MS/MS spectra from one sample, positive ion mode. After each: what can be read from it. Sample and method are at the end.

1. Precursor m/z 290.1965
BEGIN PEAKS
- "242.150","9"
- "241.143","42" (C13H21O4+ (CH7NO lost))
- "228.132","18"
- "227.128","100" (C12H19O4+ (C2H9NO lost))
- "209.117","26" (C12H17O3+ (C2H11NO2 lost))
- "192.113","8"
- "191.107","59" (C12H15O2+ (C2H13NO3 lost))
- "182.128","8"
- "181.123","45" (C11H17O2+)
- "175.150","6" (C13H19+)
- "173.099","7"
- "166.086","47"
- "163.112","31" (C11H15O+)
- "161.134","6"
- "153.129","15"
- "149.135","6"
- "149.098","7"
- "147.117","12" (C11H15+)
- "145.101","11" (C11H13+)
- "135.117","16" (C10H15+)
- "133.103","7"
- "121.101","15"
- "119.086","11" (C9H11+)
- "111.082","7" (C7H11O+)
- "111.044","24" (C6H7O2+)
- "109.101","19" (C8H13+)
- "107.087","10" (C8H11+)
- "105.071","7" (C8H9+)
- "95.086","20" (C7H11+)
- "93.070","14" (C7H9+)
- "83.086","6" (C6H11+)
- "83.050","5" (C5H7O+)
- "81.070","14" (C6H9+)
- "69.071","9" (C5H9+)
- "67.055","12" (C5H7+)
- "55.055","7" (C4H7+)
END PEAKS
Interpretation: C14H28NO5+; most likely C14H24O5 as [M+NH4]+. No structure assigned. A better scan would help confirm this. RT 275 s.

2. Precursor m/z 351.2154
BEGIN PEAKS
- "351.214","100" (precursor)
- "334.290","5"
- "334.247","3"
- "317.217","6"
- "317.179","3"
- "296.261","3"
- "289.220","9"
- "253.197","3" (C19H25+ (CH6O5 lost))
- "249.112","15" (C14H17O4+)
- "237.150","3" (C14H21O3+)
- "203.110","6"
- "173.134","3"
- "163.077","7"
- "159.119","7"
- "157.102","3" (C12H13+)
- "149.098","5"
- "147.119","7"
- "145.103","6"
- "139.113","3" (C9H15O+)
- "135.118","6"
- "135.082","3" (C9H11O+)
- "133.103","8"
- "123.118","6" (C9H15+)
- "123.046","3"
- "121.101","10"
- "119.087","7"
- "109.101","10" (C8H13+)
- "107.087","8" (C8H11+)
- "99.081","3" (C6H11O+)
- "95.087","15" (C7H11+)
- "93.071","9" (C7H9+)
- "81.070","13" (C6H9+)
- "79.055","3" (C6H7+)
- "71.050","3" (C4H7O+)
- "69.071","9" (C5H9+)
- "67.055","6" (C5H7+)
END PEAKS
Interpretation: Ion formula C20H31O5+; adduct and structure open. A better scan would help confirm this. RT 275 s.

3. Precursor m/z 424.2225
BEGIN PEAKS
- "424.222","10" (precursor)
- "380.204","10"
- "379.202","34" (C23H27N2O3+ (CH3NO lost))
- "334.199","8"
- "333.196","23" (C22H25N2O+ (C2H5NO3 lost))
- "278.158","9"
- "277.154","56" (C15H21N2O3+)
- "232.153","14"
- "231.149","79" (C14H19N2O+)
- "222.128","7" (C16H16N+)
- "214.123","6" (C14H16NO+)
- "187.134","5"
- "186.128","35" (C13H16N+)
- "177.164","6" (C13H21+)
- "175.151","6"
- "166.086","6" (C9H12NO2+)
- "161.132","6" (C12H17+)
- "159.117","6" (C12H15+)
- "149.080","5"
- "148.076","59" (C9H10NO+)
- "145.101","6" (C11H13+)
- "133.102","7" (C10H13+)
- "130.065","11" (C9H8N+)
- "121.101","7"
- "121.084","10"
- "120.081","100" (C8H10N+)
- "119.086","7" (C9H11+)
- "109.101","8" (C8H13+)
- "107.086","7" (C8H11+)
- "105.070","10" (C8H9+)
- "95.086","12" (C7H11+)
- "93.070","6" (C7H9+)
- "91.055","6" (C7H7+)
- "86.096","10" (C5H12N+)
- "84.081","45" (C5H10N+)
- "81.071","9" (C6H9+)
END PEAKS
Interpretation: C24H30N3O4+; most likely C24H29N3O4 as [M+H]+. No structure assigned. Likely class: Carboxylic acids and derivatives. RT 277 s.

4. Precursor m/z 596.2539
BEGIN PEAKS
- "480.278","4"
- "463.270","8"
- "462.267","24"
- "338.255","5"
- "337.252","18" (C24H33O+)
- "320.245","2"
- "319.242","10" (C24H31+)
- "305.185","4"
- "304.173","6"
- "303.169","18"
- "227.182","3"
- "227.143","8" (C16H19O+)
- "213.164","4"
- "209.133","9" (C16H17+)
- "208.062","11"
- "199.148","4"
- "190.050","4"
- "185.132","2"
- "181.105","15"
- "180.102","100" (C10H14NO2+)
- "162.055","7" (C9H8NO2+)
- "159.117","5" (C12H15+)
- "147.117","2"
- "146.060","2"
- "145.101","2"
- "126.022","22" (C2H8NO3S+)
- "124.076","4"
- "107.086","2"
END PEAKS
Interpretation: Ion formula probably C26H46NO10S2+. RT 278 s.

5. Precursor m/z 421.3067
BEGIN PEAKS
- "404.298","18"
- "403.296","57" (C24H39N2O3+ (H2O lost))
- "344.265","8"
- "273.185","10" (C18H25O2+)
- "255.174","6"
- "245.194","8"
- "232.153","11"
- "231.149","100" (C14H19N2O+)
- "231.128","5"
- "229.134","9" (C14H17N2O+)
- "227.180","4" (C17H23+)
- "189.127","4" (C13H17O+)
- "185.097","4" (C13H13O+)
- "175.114","5"
- "175.078","10"
- "163.075","7" (C10H11O2+)
- "159.117","4" (C12H15+)
- "157.101","5" (C12H13+)
- "151.076","7" (C9H11O2+)
- "149.096","4" (C10H13O+)
- "147.081","11" (C10H11O+)
- "133.102","4" (C10H13+)
- "131.118","21" (C6H15N2O+)
- "123.117","6" (C9H15+)
- "120.081","10" (C8H10N+)
- "119.087","4"
- "114.092","26" (C6H12NO+)
- "109.103","7" (C8H13+)
- "107.087","4" (C8H11+)
- "95.086","7" (C7H11+)
- "93.071","4"
- "91.054","4" (C7H7+)
- "81.070","13" (C6H9+)
- "72.081","7" (C4H10N+)
- "69.071","5" (C5H9+)
- "67.055","9" (C5H7+)
END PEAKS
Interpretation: C24H41N2O4+; most likely C24H40N2O4 as [M+H]+. No structure assigned. A better scan would help confirm this. RT 279 s.

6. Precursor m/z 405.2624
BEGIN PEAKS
- "405.264","100" (precursor)
- "387.293","14"
- "370.283","23"
- "369.280","60"
- "351.230","15" (C24H31O2+ (3 H2O lost))
- "337.252","17"
- "213.164","12" (C16H21+)
- "199.148","18" (C15H19+)
- "195.141","11"
- "191.107","14" (C12H15O2+)
- "185.133","12" (C14H17+)
- "177.127","18" (C12H17O+)
- "175.148","13" (C13H19+)
- "175.112","19" (C12H15O+)
- "173.132","20" (C13H17+)
- "173.096","17" (C12H13O+)
- "163.112","12" (C11H15O+)
- "161.132","33" (C12H17+)
- "159.117","39" (C12H15+)
- "157.103","15"
- "149.133","18" (C11H17+)
- "149.096","16" (C10H13O+)
- "147.117","33" (C11H15+)
- "145.101","20" (C11H13+)
- "135.117","27" (C10H15+)
- "133.101","23" (C10H13+)
- "121.103","24"
- "119.086","22" (C9H11+)
- "115.076","18" (C6H11O2+)
- "109.102","19" (C8H13+)
- "107.085","24" (C8H11+)
- "105.070","18" (C8H9+)
- "95.086","33" (C7H11+)
- "93.070","18" (C7H9+)
- "81.070","31" (C6H9+)
- "67.055","12" (C5H7+)
END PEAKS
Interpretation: C24H37O5+; most likely C24H36O5 as [M+H]+. No structure assigned. Likely class: Steroids and steroid derivatives. A better scan would help confirm this. RT 280 s.
Possible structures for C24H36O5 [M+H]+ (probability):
7beta-hydroxy-3,12-dioxo-5beta-cholan-24-oate, CC(CCC(=O)O)C1CCC2C3C(O)CC4CC(=O)CCC4(C)C3CC(=O)C12C 10%
3alpha,12alpha-Dihydroxy-6-oxo-5beta-chol-7-en-24-oic Acid, CC(CCC(=O)O)C1CCC2C3=CC(=O)C4CC(O)CCC4(C)C3CC(O)C21C 3%
not listed 87%

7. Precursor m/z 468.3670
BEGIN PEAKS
- "416.324","39"
- "415.321","100" (C27H43O3+ (2 H2O + NH3 lost))
- "398.314","18"
- "397.311","56" (C27H41O2+ (H9NO3 lost))
- "303.232","13"
- "289.216","14"
- "249.190","8"
- "213.167","13"
- "201.167","8"
- "199.151","8"
- "187.151","11"
- "185.136","10"
- "175.149","12" (C13H19+)
- "173.133","12" (C13H17+)
- "171.119","8"
- "163.151","7"
- "161.133","23" (C12H17+)
- "159.117","21" (C12H15+)
- "157.103","7"
- "149.135","10"
- "147.117","18" (C11H15+)
- "145.103","19"
- "135.117","15" (C10H15+)
- "133.101","18" (C10H13+)
- "131.087","8"
- "121.101","18"
- "119.086","20" (C9H11+)
- "109.101","20" (C8H13+)
- "107.086","32" (C8H11+)
- "105.070","11" (C8H9+)
- "97.101","12" (C7H13+)
- "95.086","22" (C7H11+)
- "93.070","12" (C7H9+)
- "86.097","9"
- "84.082","7"
- "81.070","15" (C6H9+)
END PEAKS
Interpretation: [M+NH4]+ of C27H46O5, probably trihydroxycholestanoic acid, CC(CCCC(C)C1CCC2C3C(O)CC4CC(O)CCC4(C)C3CC(O)C12C)C(=O)O. Likely class: Steroids and steroid derivatives. RT 281 s.
Possible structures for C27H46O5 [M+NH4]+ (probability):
trihydroxycholestanoic acid, CC(CCCC(C)C1CCC2C3C(O)CC4CC(O)CCC4(C)C3CC(O)C12C)C(=O)O 75%
CC(CCCC(C)C1CC(O)C2C3C(O)CC4CC(O)CCC4(C)C3CCC12C)C(=O)O 3%
not listed 22%

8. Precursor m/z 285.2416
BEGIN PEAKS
- "235.206","35" (C16H27O+ (CH6O2 lost))
- "218.199","12"
- "217.195","54" (C16H25+ (CH8O3 lost))
- "175.148","13"
- "165.127","11"
- "161.132","33"
- "153.128","14" (C10H17O+)
- "151.148","12" (C11H19+)
- "151.112","12" (C10H15O+)
- "149.133","12" (C11H17+)
- "147.117","34" (C11H15+)
- "139.112","17" (C9H15O+)
- "137.133","18" (C10H17+)
- "135.117","65" (C10H15+)
- "133.101","37" (C10H13+)
- "125.096","12" (C8H13O+)
- "123.117","26" (C9H15+)
- "121.101","65"
- "119.086","27" (C9H11+)
- "111.117","32" (C8H15+)
- "111.081","11" (C7H11O+)
- "109.101","51" (C8H13+)
- "107.086","30" (C8H11+)
- "105.070","17" (C8H9+)
- "97.101","78" (C7H13+)
- "97.065","18" (C6H9O+)
- "95.086","96" (C7H11+)
- "93.070","33" (C7H9+)
- "91.054","14" (C7H7+)
- "83.086","76" (C6H11+)
- "81.070","87" (C6H9+)
- "79.054","16" (C6H7+)
- "69.070","100" (C5H9+)
- "67.055","39" (C5H7+)
- "57.070","19" (C4H9+)
- "55.055","39" (C4H7+)
END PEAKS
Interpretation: Ion formula C17H33O3+; adduct and structure open. Likely class: Fatty Acyls. RT 282 s.

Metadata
Sample origin: Mus musculus
Mass spectrometer: Q-Exactive
Study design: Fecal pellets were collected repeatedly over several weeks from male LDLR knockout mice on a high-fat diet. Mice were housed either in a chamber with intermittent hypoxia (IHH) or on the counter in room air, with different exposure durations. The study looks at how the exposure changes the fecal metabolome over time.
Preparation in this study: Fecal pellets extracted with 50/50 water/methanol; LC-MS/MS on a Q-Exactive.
This injection: extract: 50/50 water/methanol; genotype: LDLR knockout; cage: 4; material: feces; treatment: room air control; time: collection 1; latitude and longitude as deposited: 32.84 N, 117.26 W; medium: high-fat diet; dose: 8 weeks; setting: On counter
Study: Mouse Fecal Metabolites
